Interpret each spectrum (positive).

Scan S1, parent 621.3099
**LARGE (15-100%)** 284.3316 / 509.1861 [C25H35O7P2+] / 565.2476 [C29H43O7P2+] / 621.3085 [C33H51O7P2+ (precursor)]
**SMALL (0-15%)** 205.0421 / 215.1429 [C15H19O+] / 223.0528 [C11H12O3P+] / 271.2052 [C19H27O+] / 279.1129 / 335.1799 [C26H23+] / 397.0564 / 397.0695 / 427.0184 / 433.1500 / 445.0284 / 453.1242 [C21H27O7P2+] / 522.4042 / 526.2205 / 574.2897 / 603.0392
Ion C33H51O7P2+, likely [M+H]+ of C33H50O7P2; structure open. tR 4.8 min.
Possible structures for C33H50O7P2 [M+H]+ (probability): CC(C)(C)c1ccc(OP2OCC3(CO2)COP(=O)(Oc2ccc(C(C)(C)C)cc2C(C)(C)C)OC3)c(C(C)(C)C)c1 (0.30); CC(C)(C)c1ccc(OP2(=O)OCC3(CO2)COP(=O)(c2ccc(C(C)(C)C)cc2C(C)(C)C)OC3)c(C(C)(C)C)c1 (in silico) (0.04); other (0.66)

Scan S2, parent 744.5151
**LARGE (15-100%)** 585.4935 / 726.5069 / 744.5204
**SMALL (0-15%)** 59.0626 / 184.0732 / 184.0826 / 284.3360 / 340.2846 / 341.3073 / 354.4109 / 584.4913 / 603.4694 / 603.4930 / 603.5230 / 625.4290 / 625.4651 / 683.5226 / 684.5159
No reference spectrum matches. Ranked ion formulas (unconfirmed): C42H70N3O8+ (89% of fragment height). Precursor loses H2O to 726.5069. tR 4.8 min.

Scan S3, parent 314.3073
**LARGE (15-100%)** 247.2405 / 265.2524 [C18H33O+] / 279.2333 / 297.2785 [C19H37O2+] / 314.3066 [C19H40NO2+ (precursor)]
**SMALL (0-15%)** 55.0561 / 57.0747 / 67.0541 [C5H7+] / 69.0708 [C5H9+] / 71.0866 [C5H11+] / 79.0546 [C6H7+] / 81.0706 [C6H9+] / 83.0855 [C6H11+] / 91.0557 / 93.0703 [C7H9+] / 95.0857 [C7H11+] / 107.0864 [C8H11+] / 111.0806 [C7H11O+] / 111.1176 [C8H15+] / 121.1043 / 125.0946 / 135.1156 / 139.1124 [C9H15O+] / 149.0237 / 149.1327 [C11H17+] / 150.0272 / 163.1475 [C12H19+] / 177.1621 / 191.1773 / 195.1766 / 209.1939 / 296.3344
Likely the lipid FA 18:1 methyl ester (C19H36O2, [M+NH4]+). tR 4.9 min.

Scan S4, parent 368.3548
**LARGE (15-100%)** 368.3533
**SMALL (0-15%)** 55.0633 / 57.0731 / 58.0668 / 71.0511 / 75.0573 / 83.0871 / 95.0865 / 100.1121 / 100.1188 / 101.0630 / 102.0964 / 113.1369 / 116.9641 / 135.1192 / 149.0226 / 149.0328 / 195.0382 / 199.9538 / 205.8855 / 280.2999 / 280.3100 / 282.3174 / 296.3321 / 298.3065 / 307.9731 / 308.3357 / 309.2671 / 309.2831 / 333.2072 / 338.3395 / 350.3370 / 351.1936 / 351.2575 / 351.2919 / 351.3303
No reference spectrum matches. No formula scored well. Precursor loses NH3 to 351.3303, C3H9N to 309.2831, C2H4O2 to 308.3357. Fragments with one fitting formula: 100.1121 C6H14N+, 95.0865 C7H11+. tR 5.0 min.

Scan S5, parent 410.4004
**LARGE (15-100%)** 149.0233 / 392.3885 [C26H50NO+] / 410.4003 [C26H52NO2+ (precursor)]
**SMALL (0-15%)** 362.3806 [C25H48N+] / 374.3804 [C26H48N+] / 393.2226
Tentatively the lipid SPB 26:2;O2 (C26H51NO2, [M+H]+). tR 5.0 min.

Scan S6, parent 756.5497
**LARGE (15-100%)** 184.0748 / 597.4822 / 615.5024 [C39H67O5+] / 720.5039 / 738.5145
**SMALL (0-15%)** 164.0068 / 284.3353 / 313.2668 / 562.4432 [C32H61NNaO5+] / 633.5125 / 698.5058 [C37H74NNaO7P+] / 713.4822 / 720.4612
Tentatively the lipid PE 35:0 (C40H80NO8P, [M+Na]+). The call may need more than this one scan. tR 5.0 min.

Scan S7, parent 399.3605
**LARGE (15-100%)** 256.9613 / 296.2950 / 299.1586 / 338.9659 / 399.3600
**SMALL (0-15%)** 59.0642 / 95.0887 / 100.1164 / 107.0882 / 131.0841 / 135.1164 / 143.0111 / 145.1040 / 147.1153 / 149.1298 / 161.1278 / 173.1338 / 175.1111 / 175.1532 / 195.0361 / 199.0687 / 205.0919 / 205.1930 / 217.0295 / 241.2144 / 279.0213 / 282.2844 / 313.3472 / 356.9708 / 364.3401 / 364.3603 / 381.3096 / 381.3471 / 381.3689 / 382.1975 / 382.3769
Ion formula C28H47O+; adduct and structure open. A better scan would help confirm this. tR 5.1 min.

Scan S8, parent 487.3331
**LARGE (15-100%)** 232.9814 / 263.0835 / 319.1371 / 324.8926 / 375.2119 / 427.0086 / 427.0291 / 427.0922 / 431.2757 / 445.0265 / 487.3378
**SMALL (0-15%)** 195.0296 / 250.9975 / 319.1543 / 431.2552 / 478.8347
Tentative composition C30H48O3P+. A better scan would help confirm this. tR 5.1 min.

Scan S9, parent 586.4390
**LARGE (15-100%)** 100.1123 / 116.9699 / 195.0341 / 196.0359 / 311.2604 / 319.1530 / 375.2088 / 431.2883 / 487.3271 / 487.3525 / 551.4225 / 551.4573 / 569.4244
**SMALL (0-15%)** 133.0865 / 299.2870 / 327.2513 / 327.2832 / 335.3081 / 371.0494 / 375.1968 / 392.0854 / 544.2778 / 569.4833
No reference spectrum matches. No formula scored well. Fragments with one fitting formula: 133.0865 C6H13O3+, 100.1123 C6H14N+. tR 5.1 min.

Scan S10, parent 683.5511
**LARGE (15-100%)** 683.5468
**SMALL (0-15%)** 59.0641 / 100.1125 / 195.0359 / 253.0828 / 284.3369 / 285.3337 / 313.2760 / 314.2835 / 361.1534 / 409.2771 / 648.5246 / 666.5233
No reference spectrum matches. No formula scored well. Precursor loses NH3 to 666.5233. Fragments with one fitting formula: 100.1125 C6H14N+. tR 5.1 min.

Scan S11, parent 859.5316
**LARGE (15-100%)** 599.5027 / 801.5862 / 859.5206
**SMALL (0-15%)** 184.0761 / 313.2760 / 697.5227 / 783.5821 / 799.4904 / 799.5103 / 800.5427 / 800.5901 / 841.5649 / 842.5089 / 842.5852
Tentative composition C45H80O13P+. tR 5.2 min.

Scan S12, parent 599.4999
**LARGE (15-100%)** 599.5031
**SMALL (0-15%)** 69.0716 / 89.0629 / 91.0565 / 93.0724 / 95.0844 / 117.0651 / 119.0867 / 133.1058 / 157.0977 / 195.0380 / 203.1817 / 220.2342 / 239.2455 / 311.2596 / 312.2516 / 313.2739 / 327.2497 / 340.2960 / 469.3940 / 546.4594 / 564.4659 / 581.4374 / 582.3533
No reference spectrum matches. No formula scored well. Precursor loses H2O + NH3 to 564.4659. Fragments with one fitting formula: 119.0867 C9H11+, 117.0651 C4H9N2O2+. tR 5.2 min.

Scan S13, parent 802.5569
**LARGE (15-100%)** 184.0739 [C5H15NO4P+] / 339.2887 [C21H39O3+] / 349.2760 [C22H37O3+] / 784.5825 / 785.5241
**SMALL (0-15%)** 185.0742 / 325.2708 / 327.2928 / 361.2759 [C23H37O3+] / 363.2874 [C23H39O3+] / 608.4470 [C35H63NO5P+] / 608.4662 [C32H67NO7P+] / 643.5231 [C41H72O3P+] / 661.5480 / 744.4984 / 749.5012 / 767.5189 [C43H76O9P+] / 800.0351
Tentative composition C43H81NO10P+. tR 5.3 min.

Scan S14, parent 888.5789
**LARGE (15-100%)** 385.2733 / 387.2890 [C25H39O3+] / 389.3060 [C25H41O3+] / 853.5358 [C50H78O9P+] / 871.5477 [C50H80O10P+] / 888.5830 [C50H83NO10P+ (precursor)]
**SMALL (0-15%)** 195.0381 / 628.5411 [C37H75NO4P+] / 697.5195 / 812.6046 / 829.5154 / 830.5267 / 830.5925 / 830.6308 / 835.4978 / 835.5237 [C50H76O8P+] / 871.5208
Tentative composition C50H83NO10P+. tR 5.3 min.

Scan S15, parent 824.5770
**LARGE (15-100%)** 184.0733 [C5H15NO4P+] / 806.5665 [C46H81NO8P+] / 824.5789 [C46H83NO9P+ (precursor)]
**SMALL (0-15%)** 641.5118 / 765.5032 [C43H74O9P+]
Tentatively the lipid PC 38:5;O (C46H82NO9P, [M+H]+). tR 5.4 min.

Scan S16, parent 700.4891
**LARGE (15-100%)** 700.4936 [C36H72NNaO8P+ (precursor)]
**SMALL (0-15%)** 146.9827 [C2H5NaO4P+] / 184.0747 / 270.3157 [C18H40N+] / 495.4404 / 496.3418 [C24H51NO7P+] / 516.4792 / 517.4236 / 517.4791 / 585.4986 / 640.4574 / 641.4179 [C33H63NaO8P+] / 641.4658 / 698.2408 / 698.2849
Ion formula C36H72NNaO8P+; adduct and structure open. tR 5.4 min.

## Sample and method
Organism or sample type: Homo sapiens
Method: positive mode QTOF
Strain: HepG2
Material: cultured liver cells
Title: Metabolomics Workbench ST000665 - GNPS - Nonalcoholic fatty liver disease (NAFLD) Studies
